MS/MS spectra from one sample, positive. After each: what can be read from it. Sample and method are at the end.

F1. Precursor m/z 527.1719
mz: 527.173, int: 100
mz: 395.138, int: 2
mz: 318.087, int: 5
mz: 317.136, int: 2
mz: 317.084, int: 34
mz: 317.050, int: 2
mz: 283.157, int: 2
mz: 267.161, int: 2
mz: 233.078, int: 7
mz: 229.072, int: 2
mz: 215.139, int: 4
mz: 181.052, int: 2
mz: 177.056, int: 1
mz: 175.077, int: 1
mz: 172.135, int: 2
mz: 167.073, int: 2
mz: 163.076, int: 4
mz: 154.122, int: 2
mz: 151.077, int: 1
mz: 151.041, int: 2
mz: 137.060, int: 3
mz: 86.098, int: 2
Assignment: Likely formula C22H32O13 ([M+Na]+, ion C22H32NaO13+). A better scan would help confirm this. RT = 2.2 min.
Peaks:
- m/z 527.173 C22H32NaO13+ (precursor)
- m/z 317.136 C16H22NaO5+
- m/z 317.084 C11H18NaO9+
- m/z 317.050 C12H13O10+
- m/z 233.078 C11H14NaO4+
- m/z 163.076 C10H11O2+
- m/z 137.060 C8H9O2+

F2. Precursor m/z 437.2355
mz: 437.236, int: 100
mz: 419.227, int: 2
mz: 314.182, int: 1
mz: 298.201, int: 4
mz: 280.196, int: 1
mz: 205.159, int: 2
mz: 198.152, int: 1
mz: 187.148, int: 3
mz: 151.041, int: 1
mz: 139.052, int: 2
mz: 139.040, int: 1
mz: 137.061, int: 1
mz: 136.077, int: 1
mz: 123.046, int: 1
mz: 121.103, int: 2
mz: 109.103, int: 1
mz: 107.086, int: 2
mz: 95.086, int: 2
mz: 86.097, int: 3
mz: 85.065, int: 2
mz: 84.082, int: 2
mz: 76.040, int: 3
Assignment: Low-mass fragments fit 107.086 C8H11+, 95.086 C7H11+, 86.097 C5H12N+, 85.065 C5H9O+, 76.040 C2H6NO2+. Possible markers: 86.097 (leucine or isoleucine immonium). RT = 2.2 min

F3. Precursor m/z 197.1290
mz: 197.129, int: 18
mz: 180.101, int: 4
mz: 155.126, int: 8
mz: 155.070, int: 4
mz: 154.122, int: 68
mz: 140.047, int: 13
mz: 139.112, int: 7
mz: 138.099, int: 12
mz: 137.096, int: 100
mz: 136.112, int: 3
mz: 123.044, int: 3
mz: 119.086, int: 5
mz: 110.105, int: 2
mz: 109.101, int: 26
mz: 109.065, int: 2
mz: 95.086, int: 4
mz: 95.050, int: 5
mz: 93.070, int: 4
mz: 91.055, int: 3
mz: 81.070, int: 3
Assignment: Likely formula C10H16N2O2 ([M+H]+, ion C10H17N2O2+). RT = 2.2 min.
Peaks:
- m/z 197.129 C10H17N2O2+ (precursor)
- m/z 154.122 C9H16NO+ (HNCO lost)
- m/z 139.112 C9H15O+ (CH2N2O lost)
- m/z 137.096 C9H13O+ (CH4N2O lost)
- m/z 119.086 C9H11+ (CH6N2O2 lost)
- m/z 109.101 C8H13+ (C2H4N2O2 lost)
- m/z 95.086 C7H11+
- m/z 95.050 C6H7O+
- m/z 93.070 C7H9+

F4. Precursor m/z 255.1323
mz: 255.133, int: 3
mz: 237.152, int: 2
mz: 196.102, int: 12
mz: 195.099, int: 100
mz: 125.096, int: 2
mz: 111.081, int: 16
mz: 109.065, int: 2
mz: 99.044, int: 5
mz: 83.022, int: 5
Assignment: Best ion formula, uncertain: C12H19N2O4+. This spectrum alone may not be enough to confirm it. Some main peaks are unassigned, so the spectrum may be mixed. RT = 2.3 min

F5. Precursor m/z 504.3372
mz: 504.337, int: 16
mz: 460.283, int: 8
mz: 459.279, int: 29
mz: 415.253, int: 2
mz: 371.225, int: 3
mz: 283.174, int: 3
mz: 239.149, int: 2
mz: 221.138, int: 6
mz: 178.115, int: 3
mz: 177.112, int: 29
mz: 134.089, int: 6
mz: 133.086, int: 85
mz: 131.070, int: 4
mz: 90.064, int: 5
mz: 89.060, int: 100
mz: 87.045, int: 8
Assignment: Tentatively CCOCCOCCOCCOCCOCCOCCOCCOCCOCCOCCO (C22H46O11, [M+NH4]+). RT = 2.3 min.
Ranked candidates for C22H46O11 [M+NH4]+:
- CCOCCOCCOCCOCCOCCOCCOCCOCCOCCOCCO 0.64
- OCCOCCOCCOCCOCCCCOCCOCCOCCOCCOCCO 0.03
- none of these 0.33
Peaks:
- m/z 504.337 C22H50NO11+ (precursor)
- m/z 459.279 C20H43O11+ (C2H7N lost)
- m/z 221.138 C10H21O5+
- m/z 177.112 C8H17O4+
- m/z 133.086 C6H13O3+
- m/z 89.060 C4H9O2+
- m/z 87.045 C4H7O2+

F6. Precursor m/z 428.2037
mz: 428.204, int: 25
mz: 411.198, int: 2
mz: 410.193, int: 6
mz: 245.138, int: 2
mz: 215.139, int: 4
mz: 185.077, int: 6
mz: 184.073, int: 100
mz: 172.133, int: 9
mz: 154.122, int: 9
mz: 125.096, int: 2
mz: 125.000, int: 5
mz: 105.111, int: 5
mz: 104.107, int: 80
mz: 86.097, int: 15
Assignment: Likely the lipid LPC 9:1;O2 (C17H34NO9P, [M+H]+). RT = 2.3 min.
Peaks:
- m/z 428.204 C17H35NO9P+ (precursor)
- m/z 410.193 C17H33NO8P+ (H2O lost)
- m/z 184.073 C5H15NO4P+
- m/z 172.133 C9H18NO2+
- m/z 154.122 C9H16NO+
- m/z 125.000 C2H6O4P+
- m/z 104.107 C5H14NO+
- m/z 86.097 C5H12N+

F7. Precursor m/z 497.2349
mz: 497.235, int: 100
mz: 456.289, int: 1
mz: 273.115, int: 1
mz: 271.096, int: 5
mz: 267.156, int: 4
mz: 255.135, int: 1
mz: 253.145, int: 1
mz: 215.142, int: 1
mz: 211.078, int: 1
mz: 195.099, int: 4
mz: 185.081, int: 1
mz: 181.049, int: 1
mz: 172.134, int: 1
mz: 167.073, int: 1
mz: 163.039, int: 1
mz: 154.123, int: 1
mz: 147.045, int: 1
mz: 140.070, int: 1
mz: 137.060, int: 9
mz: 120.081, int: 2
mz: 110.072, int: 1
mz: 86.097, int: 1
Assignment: Low-mass fragments fit 172.134 C9H18NO2+, 154.123 C9H16NO+, 120.081 C8H10N+, 86.097 C5H12N+. Possible markers: 120.081 (phenylalanine immonium). RT = 2.3 min

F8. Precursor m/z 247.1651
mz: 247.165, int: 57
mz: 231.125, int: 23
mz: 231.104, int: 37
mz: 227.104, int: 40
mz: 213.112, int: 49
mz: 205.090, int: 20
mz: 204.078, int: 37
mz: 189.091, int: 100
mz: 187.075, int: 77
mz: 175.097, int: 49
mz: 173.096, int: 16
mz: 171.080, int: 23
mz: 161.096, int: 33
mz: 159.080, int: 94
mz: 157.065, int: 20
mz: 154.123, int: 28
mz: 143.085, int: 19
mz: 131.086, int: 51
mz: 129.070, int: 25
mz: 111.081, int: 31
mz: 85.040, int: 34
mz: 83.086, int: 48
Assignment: Low-mass fragments fit 111.081 C7H11O+, 85.040 C3H5N2O+, 83.086 C6H11+. RT = 2.3 min

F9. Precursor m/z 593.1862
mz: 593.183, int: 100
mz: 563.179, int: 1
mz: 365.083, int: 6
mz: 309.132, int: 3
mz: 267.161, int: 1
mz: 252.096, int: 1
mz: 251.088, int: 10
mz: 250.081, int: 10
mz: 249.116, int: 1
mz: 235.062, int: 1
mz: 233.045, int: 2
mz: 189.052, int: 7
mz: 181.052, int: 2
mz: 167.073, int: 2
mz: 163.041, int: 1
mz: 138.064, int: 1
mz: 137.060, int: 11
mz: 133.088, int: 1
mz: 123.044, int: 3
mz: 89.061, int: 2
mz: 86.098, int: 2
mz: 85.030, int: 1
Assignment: Low-mass fragments fit 123.044 C7H7O2+. RT = 2.3 min

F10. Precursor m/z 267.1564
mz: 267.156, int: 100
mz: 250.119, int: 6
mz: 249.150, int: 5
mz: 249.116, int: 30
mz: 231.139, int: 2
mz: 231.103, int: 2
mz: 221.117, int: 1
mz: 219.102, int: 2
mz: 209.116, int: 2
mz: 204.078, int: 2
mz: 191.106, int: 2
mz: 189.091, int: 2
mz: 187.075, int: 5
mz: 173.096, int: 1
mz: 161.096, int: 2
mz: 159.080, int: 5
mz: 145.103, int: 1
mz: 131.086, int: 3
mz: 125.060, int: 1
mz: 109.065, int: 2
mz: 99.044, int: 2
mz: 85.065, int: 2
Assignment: Best ion formula, uncertain: C13H24NaO4+. This spectrum alone may not be enough to confirm it. RT = 2.3 min

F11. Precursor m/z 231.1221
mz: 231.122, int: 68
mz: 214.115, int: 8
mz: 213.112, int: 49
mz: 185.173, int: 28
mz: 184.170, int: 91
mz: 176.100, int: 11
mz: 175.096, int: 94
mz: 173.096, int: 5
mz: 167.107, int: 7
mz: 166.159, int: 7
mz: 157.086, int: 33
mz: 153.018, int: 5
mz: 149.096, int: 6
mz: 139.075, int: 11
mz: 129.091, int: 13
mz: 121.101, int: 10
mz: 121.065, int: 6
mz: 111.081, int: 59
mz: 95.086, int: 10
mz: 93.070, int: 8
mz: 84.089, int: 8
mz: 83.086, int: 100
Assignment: Best ion formula, uncertain: C11H19O5+. RT = 2.3 min.
Peaks:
- m/z 231.122 C11H19O5+ (precursor)
- m/z 213.112 C11H17O4+ (H2O lost)
- m/z 175.096 C8H15O4+ (C3H4O lost)
- m/z 167.107 C10H15O2+ (CH2O2 + H2O lost)
- m/z 157.086 C8H13O3+ (C3H6O2 lost)
- m/z 149.096 C10H13O+ (CH6O4 lost)
- m/z 139.075 C8H11O2+ (C3H8O3 lost)
- m/z 129.091 C7H13O2+
- m/z 121.101 C9H13+
- m/z 121.065 C8H9O+
- m/z 111.081 C7H11O+
- m/z 95.086 C7H11+
- m/z 93.070 C7H9+
- m/z 83.086 C6H11+

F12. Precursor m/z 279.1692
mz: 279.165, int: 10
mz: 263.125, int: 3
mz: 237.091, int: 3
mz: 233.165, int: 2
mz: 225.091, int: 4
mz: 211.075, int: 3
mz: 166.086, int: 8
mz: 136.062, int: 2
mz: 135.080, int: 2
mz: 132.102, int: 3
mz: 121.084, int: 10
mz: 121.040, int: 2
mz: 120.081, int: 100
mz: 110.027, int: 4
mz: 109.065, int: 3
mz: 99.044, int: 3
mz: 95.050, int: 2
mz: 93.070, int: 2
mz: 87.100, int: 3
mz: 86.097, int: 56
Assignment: Tentatively H-Phe-Leu-OH, CC(C)CC(NC(=O)C(N)Cc1ccccc1)C(=O)O or a related isomer (C15H22N2O3, [M+H]+). RT = 2.3 min.
Peaks:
- m/z 166.086 C9H12NO2+
- m/z 120.081 C8H10N+
- m/z 86.097 C5H12N+

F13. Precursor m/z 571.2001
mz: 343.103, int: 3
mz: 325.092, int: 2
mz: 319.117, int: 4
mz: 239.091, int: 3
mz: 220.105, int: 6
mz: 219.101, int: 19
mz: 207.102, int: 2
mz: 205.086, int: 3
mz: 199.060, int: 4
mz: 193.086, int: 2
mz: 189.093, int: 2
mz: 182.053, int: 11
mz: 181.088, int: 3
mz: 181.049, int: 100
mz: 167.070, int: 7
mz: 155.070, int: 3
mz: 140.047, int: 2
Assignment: Likely formula C26H34O14 ([M+H]+, ion C26H35O14+). RT = 2.3 min.
Peaks:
- m/z 219.101 C13H15O3+
- m/z 181.049 C9H9O4+
- m/z 167.070 C9H11O3+

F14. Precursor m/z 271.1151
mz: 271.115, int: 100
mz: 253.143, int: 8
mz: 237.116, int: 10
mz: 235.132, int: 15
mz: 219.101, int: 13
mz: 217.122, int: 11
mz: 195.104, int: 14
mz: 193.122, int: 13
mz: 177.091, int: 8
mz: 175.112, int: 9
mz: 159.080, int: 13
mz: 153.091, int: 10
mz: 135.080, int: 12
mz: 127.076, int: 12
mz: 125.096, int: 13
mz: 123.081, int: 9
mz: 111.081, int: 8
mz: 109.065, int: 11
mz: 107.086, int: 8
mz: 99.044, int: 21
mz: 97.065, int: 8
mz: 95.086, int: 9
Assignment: Tentatively the lipid MG 8:1;O2 (C11H20O6, [M+Na]+). This ion alone may not settle the call. RT = 2.3 min.
Peaks:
- m/z 271.115 C11H20NaO6+ (precursor)
- m/z 177.091 C11H13O2+ (H7NaO4 lost)
- m/z 153.091 C9H13O2+
- m/z 135.080 C9H11O+
- m/z 127.076 C7H11O2+
- m/z 111.081 C7H11O+
- m/z 109.065 C7H9O+
- m/z 107.086 C8H11+
- m/z 99.044 C5H7O2+
- m/z 97.065 C6H9O+
- m/z 95.086 C7H11+

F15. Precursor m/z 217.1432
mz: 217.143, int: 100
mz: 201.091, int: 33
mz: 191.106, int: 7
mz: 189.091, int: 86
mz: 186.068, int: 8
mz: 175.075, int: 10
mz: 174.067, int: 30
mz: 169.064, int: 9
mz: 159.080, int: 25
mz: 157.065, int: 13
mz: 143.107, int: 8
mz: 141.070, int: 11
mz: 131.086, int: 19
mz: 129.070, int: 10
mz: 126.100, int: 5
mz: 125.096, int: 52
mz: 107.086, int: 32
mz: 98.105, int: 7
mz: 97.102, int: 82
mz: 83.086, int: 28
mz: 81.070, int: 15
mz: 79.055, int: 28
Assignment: Likely formula C11H20O4 ([M+H]+, ion C11H21O4+). RT = 2.3 min.
Peaks:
- m/z 217.143 C11H21O4+ (precursor)
- m/z 143.107 C8H15O2+ (C3H6O2 lost)
- m/z 131.086 C10H11+ (CH10O4 lost)
- m/z 129.070 C10H9+ (CH12O4 lost)
- m/z 107.086 C8H11+
- m/z 97.102 C7H13+
- m/z 83.086 C6H11+
- m/z 81.070 C6H9+
- m/z 79.055 C6H7+

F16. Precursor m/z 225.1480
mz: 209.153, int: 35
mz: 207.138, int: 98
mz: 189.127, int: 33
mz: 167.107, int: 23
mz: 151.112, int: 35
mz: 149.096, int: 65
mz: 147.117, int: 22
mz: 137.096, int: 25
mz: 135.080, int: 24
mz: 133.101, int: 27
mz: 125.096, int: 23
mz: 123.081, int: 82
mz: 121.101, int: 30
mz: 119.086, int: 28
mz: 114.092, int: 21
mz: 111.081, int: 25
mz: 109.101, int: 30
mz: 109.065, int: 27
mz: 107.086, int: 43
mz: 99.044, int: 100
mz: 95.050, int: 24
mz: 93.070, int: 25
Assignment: Likely formula C13H20O3 ([M+H]+, ion C13H21O3+). RT = 2.3 min.
Peaks:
- m/z 207.138 C13H19O2+ (H2O lost)
- m/z 189.127 C13H17O+ (2 H2O lost)
- m/z 167.107 C10H15O2+ (C3H6O lost)
- m/z 151.112 C10H15O+ (C3H6O2 lost)
- m/z 149.096 C10H13O+ (C3H8O2 lost)
- m/z 147.117 C11H15+ (C2H6O3 lost)
- m/z 137.096 C9H13O+ (C4H8O2 lost)
- m/z 135.080 C9H11O+ (C4H10O2 lost)
- m/z 133.101 C10H13+ (C3H8O3 lost)
- m/z 121.101 C9H13+
- m/z 119.086 C9H11+
- m/z 111.081 C7H11O+
- m/z 109.101 C8H13+
- m/z 109.065 C7H9O+
- m/z 107.086 C8H11+
- m/z 99.044 C5H7O2+
- m/z 95.050 C6H7O+
- m/z 93.070 C7H9+

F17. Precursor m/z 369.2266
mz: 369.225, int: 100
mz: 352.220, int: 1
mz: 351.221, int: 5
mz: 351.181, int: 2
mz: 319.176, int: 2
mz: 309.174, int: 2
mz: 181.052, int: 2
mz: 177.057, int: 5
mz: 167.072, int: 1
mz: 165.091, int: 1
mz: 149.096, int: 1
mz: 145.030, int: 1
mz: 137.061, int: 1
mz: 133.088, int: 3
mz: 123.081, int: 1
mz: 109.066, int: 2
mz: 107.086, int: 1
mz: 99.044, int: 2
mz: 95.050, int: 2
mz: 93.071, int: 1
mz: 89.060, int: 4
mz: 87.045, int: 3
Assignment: Low-mass fragments fit 149.096 C10H13O+, 107.086 C8H11+, 99.044 C5H7O2+, 95.050 C6H7O+, 89.060 C4H9O2+, 87.045 C4H7O2+. Possible markers: 89.060 (polyethylene glycol unit). RT = 2.3 min

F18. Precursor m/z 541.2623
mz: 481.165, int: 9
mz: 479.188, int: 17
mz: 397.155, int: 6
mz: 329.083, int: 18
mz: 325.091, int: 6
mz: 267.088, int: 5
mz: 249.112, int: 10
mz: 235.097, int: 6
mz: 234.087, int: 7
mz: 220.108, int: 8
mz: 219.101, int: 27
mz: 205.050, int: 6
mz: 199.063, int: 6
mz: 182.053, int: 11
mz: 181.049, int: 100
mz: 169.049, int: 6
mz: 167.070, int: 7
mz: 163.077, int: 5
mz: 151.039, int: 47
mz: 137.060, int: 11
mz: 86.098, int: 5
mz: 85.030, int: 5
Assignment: Likely undecaethylene glycol, OCCOCCOCCOCCOCCOCCOCCOCCOCCOCCOCCO (C22H46O12, [M+K]+). This ion alone may not settle the call. RT = 2.4 min.
Peaks:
- m/z 479.188 C19H36KO11+ (C3H10O lost)
- m/z 325.091 C10H22KO9+
- m/z 249.112 C14H17O4+
- m/z 235.097 C13H15O4+
- m/z 219.101 C13H15O3+
- m/z 205.050 C11H9O4+
- m/z 181.049 C9H9O4+
- m/z 169.049 C8H9O4+
- m/z 167.070 C9H11O3+
- m/z 151.039 C8H7O3+
- m/z 137.060 C8H9O2+

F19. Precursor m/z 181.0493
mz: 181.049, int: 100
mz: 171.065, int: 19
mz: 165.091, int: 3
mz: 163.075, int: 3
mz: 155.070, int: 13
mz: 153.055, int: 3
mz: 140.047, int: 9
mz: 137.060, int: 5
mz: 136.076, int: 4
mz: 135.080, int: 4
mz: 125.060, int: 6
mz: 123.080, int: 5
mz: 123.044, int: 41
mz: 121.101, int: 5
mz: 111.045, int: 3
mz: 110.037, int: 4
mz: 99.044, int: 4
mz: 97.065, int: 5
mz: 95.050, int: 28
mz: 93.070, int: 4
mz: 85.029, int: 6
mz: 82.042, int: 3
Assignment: Likely Syringic acid, COc1cc(C(=O)O)cc(OC)c1O or a close isomer (C9H10O5, [M+H-H2O]+). RT = 2.4 min.
Ranked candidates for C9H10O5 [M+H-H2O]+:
- Syringic acid, COc1cc(C(=O)O)cc(OC)c1O 0.41
- none of these 0.59
Peaks:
- m/z 181.049 C9H9O4+ (precursor)
- m/z 153.055 C8H9O3+ (CO lost)
- m/z 140.047 C7H8O3+•
- m/z 137.060 C8H9O2+ (CO2 lost)
- m/z 125.060 C7H9O2+ (C2O2 lost)
- m/z 123.044 C7H7O2+ (C2H2O2 lost)
- m/z 111.045 C6H7O2+ (C3H2O2 lost)
- m/z 99.044 C5H7O2+ (C4H2O2 lost)
- m/z 97.065 C6H9O+ (C3O3 lost)
- m/z 95.050 C6H7O+ (C3H2O3 lost)
- m/z 93.070 C7H9+ (C2O4 lost)
- m/z 85.029 C4H5O2+ (C5H4O2 lost)

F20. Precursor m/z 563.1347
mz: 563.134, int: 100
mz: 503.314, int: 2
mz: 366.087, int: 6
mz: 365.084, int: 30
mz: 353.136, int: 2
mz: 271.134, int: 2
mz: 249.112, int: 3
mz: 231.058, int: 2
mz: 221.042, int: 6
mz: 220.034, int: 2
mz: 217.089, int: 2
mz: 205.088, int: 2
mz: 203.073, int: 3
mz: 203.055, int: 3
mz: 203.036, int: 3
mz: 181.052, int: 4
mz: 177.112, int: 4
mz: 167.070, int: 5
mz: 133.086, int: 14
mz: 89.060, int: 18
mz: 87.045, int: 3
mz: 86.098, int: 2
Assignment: Low-mass fragments fit 133.086 C6H13O3+, 89.060 C4H9O2+. Possible markers: 133.086 (polyethylene glycol unit), 89.060 (polyethylene glycol unit). RT = 2.4 min

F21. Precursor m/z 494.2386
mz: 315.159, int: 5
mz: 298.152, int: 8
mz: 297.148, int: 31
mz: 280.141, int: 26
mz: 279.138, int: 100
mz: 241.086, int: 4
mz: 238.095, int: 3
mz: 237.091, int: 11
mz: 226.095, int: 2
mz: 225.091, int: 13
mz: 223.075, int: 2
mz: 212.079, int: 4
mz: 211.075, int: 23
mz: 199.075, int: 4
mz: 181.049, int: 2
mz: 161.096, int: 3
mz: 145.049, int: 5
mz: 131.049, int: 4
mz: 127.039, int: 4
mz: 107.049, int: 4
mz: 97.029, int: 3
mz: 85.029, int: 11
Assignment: Likely formula C25H32O9 ([M+NH4]+, ion C25H36NO9+). RT = 2.4 min

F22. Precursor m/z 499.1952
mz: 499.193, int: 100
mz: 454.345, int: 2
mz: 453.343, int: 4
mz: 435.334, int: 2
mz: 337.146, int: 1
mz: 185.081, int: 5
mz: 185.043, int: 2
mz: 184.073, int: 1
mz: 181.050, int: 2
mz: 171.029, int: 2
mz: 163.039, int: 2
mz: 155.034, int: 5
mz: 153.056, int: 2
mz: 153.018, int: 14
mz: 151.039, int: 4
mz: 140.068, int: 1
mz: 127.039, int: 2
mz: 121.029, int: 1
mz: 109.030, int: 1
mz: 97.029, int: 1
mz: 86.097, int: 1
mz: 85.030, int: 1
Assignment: Low-mass fragments fit 127.039 C6H7O3+, 97.029 C5H5O2+, 86.097 C5H12N+. RT = 2.4 min

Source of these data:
Listed for the study as a whole: Homo sapiens, environmental samples
Acquired on: Orbitrap (Q-Exactive)
Study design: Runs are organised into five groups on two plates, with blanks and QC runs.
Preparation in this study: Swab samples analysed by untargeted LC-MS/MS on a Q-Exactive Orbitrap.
Run details: material: swab
